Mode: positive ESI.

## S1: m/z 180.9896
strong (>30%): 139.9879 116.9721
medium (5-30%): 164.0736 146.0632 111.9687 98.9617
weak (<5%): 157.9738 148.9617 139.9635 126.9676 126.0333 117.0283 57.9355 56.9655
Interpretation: Reads as inorganic or metal-containing ion. Observed at 11.7 min.

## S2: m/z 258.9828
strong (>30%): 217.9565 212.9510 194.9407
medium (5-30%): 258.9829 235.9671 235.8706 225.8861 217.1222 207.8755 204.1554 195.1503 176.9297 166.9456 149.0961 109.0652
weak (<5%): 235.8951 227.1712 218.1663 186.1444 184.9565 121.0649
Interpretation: Reads as inorganic or metal-containing ion. Observed at 11.7 min.

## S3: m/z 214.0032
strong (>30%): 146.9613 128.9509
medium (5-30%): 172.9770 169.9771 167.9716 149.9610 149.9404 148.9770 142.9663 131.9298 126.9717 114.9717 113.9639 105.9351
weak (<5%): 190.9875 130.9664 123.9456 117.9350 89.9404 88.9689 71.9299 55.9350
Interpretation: Reads as inorganic or metal-containing ion. Observed at 11.7 min.

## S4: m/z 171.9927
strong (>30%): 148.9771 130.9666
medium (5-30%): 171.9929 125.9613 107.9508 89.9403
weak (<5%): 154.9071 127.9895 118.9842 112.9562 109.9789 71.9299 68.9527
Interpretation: Reads as inorganic or metal-containing ion. Observed at 11.7 min.

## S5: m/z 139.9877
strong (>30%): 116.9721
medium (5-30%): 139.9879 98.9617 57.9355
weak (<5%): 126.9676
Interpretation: Reads as inorganic or metal-containing ion. Observed at 11.7 min.

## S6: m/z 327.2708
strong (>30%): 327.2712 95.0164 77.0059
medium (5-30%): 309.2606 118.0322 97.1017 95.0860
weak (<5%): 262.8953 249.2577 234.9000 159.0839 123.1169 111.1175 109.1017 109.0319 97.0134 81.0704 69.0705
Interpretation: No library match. No confident formula. Low-mass fragments fit 97.1017 C7H13+, 95.0860 C7H11+. Observed at 11.8 min.

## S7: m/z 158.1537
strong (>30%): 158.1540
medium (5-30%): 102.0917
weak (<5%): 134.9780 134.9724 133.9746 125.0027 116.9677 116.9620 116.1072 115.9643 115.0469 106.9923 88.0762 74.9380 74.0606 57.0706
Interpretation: Ion formula C9H20NO+; adduct and structure open. A better scan would help confirm this. Observed at 11.8 min.
Possible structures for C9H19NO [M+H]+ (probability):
- Nonanamide, CCCCCCCCC(N)=O 24%
- N-pentan-2-ylbutanamide, CCCC(=O)NC(C)CCC 3%
- other 73%
Peak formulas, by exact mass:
- 57.0706: C4H9+
- 74.0606: C3H8NO+ (loss of C6H12)
- 88.0762: C4H10NO+ (loss of C5H10)
- 102.0917: C5H12NO+ (loss of C4H8)
- 116.1072: C6H14NO+ (loss of C3H6)
- 158.1540: precursor

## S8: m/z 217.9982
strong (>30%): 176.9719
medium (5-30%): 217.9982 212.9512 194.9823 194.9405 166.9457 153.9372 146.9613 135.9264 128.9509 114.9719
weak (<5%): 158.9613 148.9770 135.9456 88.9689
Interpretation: Reads as inorganic or metal-containing ion. Observed at 11.8 min.

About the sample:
Instrument: Q Exactive
Sample: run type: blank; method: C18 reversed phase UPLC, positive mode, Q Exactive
Title: Massive Cotton pos gutcontent faeces
